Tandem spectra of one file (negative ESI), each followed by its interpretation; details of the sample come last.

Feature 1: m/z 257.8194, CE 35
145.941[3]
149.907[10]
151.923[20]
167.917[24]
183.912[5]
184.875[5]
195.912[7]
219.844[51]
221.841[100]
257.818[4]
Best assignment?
Likely inorganic or metal-containing ion. Confidence 0.80. Retention time: 207 s.

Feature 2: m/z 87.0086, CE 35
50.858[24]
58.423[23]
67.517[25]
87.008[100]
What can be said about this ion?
Best ion formula, uncertain: C3H3O3-. May be an in-source fragment. Retention time: 226 s.

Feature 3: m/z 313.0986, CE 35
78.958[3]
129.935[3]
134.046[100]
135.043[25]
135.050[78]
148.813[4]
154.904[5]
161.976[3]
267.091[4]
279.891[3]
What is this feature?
[M+HCOO]- of C10H13N5O4, probably Adenosine, Nc1ncnc2c1ncn2C1OC(CO)C(O)C1O. What was isolated is the M+1 isotope of that ion. Confidence 0.77. Retention time: 225 s.

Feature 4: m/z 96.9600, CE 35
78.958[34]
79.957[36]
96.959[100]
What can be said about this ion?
Ion formula HO4S-; adduct and structure open. May be an in-source fragment. Confidence 0.92. Retention time: 213 s.

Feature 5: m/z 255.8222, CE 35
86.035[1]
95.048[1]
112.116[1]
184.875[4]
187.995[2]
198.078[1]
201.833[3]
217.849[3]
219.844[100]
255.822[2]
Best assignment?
Likely inorganic or metal-containing ion. Confidence 0.80. Retention time: 207 s.

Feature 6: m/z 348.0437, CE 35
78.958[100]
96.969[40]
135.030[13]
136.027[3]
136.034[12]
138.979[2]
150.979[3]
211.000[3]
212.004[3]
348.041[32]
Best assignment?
[M-H]- of C10H13N4O8P, probably Inosine-5'-monophosphate, O=c1nc[nH]c2c1ncn2C1OC(COP(=O)(O)O)C(O)C1O. Class: Purine nucleotides. What was isolated is the M+1 isotope of that ion. Confidence 0.85. Retention time: 235 s.

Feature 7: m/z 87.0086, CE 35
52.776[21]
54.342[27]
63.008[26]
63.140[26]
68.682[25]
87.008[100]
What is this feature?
Best ion formula, uncertain: C3H3O3-. May be an in-source fragment. Retention time: 216 s.

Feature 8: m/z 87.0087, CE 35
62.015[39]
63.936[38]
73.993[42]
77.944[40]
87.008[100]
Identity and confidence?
Best ion formula, uncertain: C3H3O3-. May be an in-source fragment. Much of the strong signal is not assigned to this ion. Retention time: 232 s.

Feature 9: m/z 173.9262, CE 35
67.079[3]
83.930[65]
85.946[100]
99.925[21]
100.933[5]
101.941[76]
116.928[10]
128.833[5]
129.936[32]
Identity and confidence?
Likely inorganic or metal-containing ion. Confidence 0.80. Retention time: 233 s.

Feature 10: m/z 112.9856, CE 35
54.000[8]
58.987[8]
61.075[7]
68.995[100] CF3- loss of CO2
84.955[8]
84.990[24] CF3O- loss of CO
103.075[9]
106.929[7]
112.985[15] C2F3O2- precursor
Which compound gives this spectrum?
Ion formula C2F3O2-; adduct and structure open. A better scan would help confirm this. Confidence 0.96. Retention time: 231 s.

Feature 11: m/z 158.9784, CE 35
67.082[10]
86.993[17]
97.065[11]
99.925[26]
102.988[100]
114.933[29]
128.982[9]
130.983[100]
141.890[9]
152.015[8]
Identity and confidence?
Reads as magnesium adduct ion (MgC3H3O6-). Confidence 0.86. Retention time: 214 s.

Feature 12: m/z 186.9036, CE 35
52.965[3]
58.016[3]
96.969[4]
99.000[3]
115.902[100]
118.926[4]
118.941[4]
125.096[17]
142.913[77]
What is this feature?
Likely inorganic or metal-containing ion. Confidence 0.80. Retention time: 209 s.

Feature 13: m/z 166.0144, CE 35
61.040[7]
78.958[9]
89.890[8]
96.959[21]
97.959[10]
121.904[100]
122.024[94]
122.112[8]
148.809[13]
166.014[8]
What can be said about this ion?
C7H4NO4-; most likely C7H5NO4 as [M-H]-. No structure assigned. Much of the strong signal is not assigned to this ion. Retention time: 213 s.

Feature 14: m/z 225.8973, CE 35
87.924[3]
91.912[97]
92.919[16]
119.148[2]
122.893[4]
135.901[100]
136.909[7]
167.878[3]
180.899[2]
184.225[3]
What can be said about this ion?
Likely inorganic or metal-containing ion. Confidence 0.80. Retention time: 223 s.

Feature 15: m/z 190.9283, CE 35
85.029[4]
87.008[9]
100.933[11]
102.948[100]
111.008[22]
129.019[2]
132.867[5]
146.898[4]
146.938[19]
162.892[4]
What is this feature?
Likely inorganic or metal-containing ion. Confidence 0.80. Retention time: 206 s.

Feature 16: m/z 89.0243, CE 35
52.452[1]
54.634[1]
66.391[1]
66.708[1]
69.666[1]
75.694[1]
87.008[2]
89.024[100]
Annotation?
Ion formula C3H5O3-; adduct and structure open. A better scan would help confirm this. Retention time: 230 s.

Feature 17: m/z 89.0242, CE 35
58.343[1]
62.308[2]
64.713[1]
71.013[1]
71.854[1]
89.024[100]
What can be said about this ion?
Ion formula C3H5O3-; adduct and structure open. A better scan would help confirm this. Retention time: 215 s.

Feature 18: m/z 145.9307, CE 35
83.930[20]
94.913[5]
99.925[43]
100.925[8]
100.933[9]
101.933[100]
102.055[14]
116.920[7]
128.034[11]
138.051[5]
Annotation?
Likely inorganic or metal-containing ion. Confidence 0.80. Retention time: 226 s.

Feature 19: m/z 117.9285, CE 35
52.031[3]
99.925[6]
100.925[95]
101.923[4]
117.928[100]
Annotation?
Likely inorganic or metal-containing ion. A better scan would help confirm this. Confidence 0.78. Retention time: 230 s.

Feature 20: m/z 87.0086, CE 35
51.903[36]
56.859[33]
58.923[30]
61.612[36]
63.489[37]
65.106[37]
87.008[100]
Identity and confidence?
Best ion formula, uncertain: C3H3O3-. May be an in-source fragment. Much of the strong signal is not assigned to this ion. Retention time: 221 s.

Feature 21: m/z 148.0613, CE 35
60.992[15] CHO3- loss of C4H9NO
63.973[13]
70.029[64] C3H4NO- loss of C2H6O3
94.878[13]
117.091[12]
120.066[100] C4H10NO3- loss of CO
148.061[15] C5H10NO4- precursor
Which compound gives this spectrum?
Best ion formula, uncertain: C5H10NO4-. A better scan would help confirm this. Confidence 0.88. Retention time: 212 s.

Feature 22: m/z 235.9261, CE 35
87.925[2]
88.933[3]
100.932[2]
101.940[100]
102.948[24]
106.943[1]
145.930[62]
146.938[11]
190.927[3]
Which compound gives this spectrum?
Likely inorganic or metal-containing ion. Confidence 0.80. Retention time: 208 s.

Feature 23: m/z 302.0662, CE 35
110.024[100] C5H4NO2- loss of C5H9ClN4O2
111.008[3]
128.035[20] C5H6NO3- loss of C5H7ClN4O
143.935[3]
145.930[3]
184.876[3]
196.060[3]
240.050[16]
242.851[5]
243.858[5]
What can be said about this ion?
Best ion formula, uncertain: C10H13ClN5O4-. Another ion of the same compound would help confirm this. Confidence 0.56. The spectrum may be mixed. Retention time: 230 s.

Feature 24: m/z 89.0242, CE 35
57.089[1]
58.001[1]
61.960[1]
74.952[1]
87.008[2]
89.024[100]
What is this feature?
Best ion formula, uncertain: C3H5O3-. Retention time: 209 s.

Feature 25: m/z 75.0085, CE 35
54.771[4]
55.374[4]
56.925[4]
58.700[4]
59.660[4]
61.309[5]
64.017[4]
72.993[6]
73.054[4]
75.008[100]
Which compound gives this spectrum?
Best ion formula, uncertain: C2H3O3-. Retention time: 204 s.

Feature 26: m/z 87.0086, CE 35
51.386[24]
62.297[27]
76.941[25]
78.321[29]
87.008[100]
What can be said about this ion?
Best ion formula, uncertain: C3H3O3-. Another ion of the same compound would help confirm this. Much of the strong signal is not assigned to this ion. Retention time: 205 s.

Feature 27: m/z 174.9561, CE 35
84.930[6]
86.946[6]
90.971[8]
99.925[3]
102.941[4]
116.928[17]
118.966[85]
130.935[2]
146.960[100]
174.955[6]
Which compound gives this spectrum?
Reads as calcium adduct ion (CaC3H3O6-). Confidence 0.89. Retention time: 231 s.

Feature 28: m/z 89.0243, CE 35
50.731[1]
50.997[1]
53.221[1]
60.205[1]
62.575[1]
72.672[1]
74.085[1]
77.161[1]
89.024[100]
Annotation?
Best ion formula, uncertain: C3H5O3-. A better scan would help confirm this. Retention time: 225 s.

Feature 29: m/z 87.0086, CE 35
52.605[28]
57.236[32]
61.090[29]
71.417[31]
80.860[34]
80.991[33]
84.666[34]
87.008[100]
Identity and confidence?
Best ion formula, uncertain: C3H3O3-. Another ion of the same compound would help confirm this. Much of the strong signal is not assigned to this ion. Retention time: 211 s.

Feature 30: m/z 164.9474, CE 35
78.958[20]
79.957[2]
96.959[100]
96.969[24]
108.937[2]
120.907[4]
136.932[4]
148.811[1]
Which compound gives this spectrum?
Likely inorganic or metal-containing ion. Confidence 0.80. The spectrum may be mixed. Retention time: 206 s.

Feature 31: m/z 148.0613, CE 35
50.842[17]
67.475[16]
70.029[70] C3H4NO- loss of C2H6O3
110.753[15]
120.066[100] C4H10NO3- loss of CO
Best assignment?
Best ion formula, uncertain: C5H10NO4-. Confidence 0.64. Retention time: 207 s.
Chance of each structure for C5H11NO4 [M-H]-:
0.19 N-[1,3-dihydroxy-2-(hydroxymethyl)propan-2-yl]formamide, O=CNC(CO)(CO)CO
0.04 N-(2,3,4-trihydroxybutyl)formamide, O=CNCC(O)C(O)CO
0.77 not listed

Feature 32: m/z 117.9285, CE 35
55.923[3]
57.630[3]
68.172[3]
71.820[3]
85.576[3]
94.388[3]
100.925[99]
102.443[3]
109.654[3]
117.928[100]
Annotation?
Likely inorganic or metal-containing ion. A better scan would help confirm this. Confidence 0.78. Retention time: 235 s.

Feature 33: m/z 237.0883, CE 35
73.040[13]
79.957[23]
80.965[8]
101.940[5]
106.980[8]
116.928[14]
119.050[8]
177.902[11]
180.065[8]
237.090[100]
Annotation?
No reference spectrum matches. No formula scored well. The spectrum may be mixed. Retention time: 230 s.

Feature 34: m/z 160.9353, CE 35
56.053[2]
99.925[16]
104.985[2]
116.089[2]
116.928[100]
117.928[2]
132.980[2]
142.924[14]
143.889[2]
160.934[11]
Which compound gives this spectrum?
Likely inorganic or metal-containing ion. Confidence 0.80. Retention time: 225 s.

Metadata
Organism: Homo sapiens
Instrument: Thermo Fusion Tribrid Orbitrap
Sample: material: colon biopsy; clinical group: ulcerative colitis; treatment: before FMT-AID; factor: Pre-FMT; chromatography: Reversed phase; ACQUITY UPLC CSH C18 (100 x 1 mm, 1.7 um); sample source: Biopsy
Data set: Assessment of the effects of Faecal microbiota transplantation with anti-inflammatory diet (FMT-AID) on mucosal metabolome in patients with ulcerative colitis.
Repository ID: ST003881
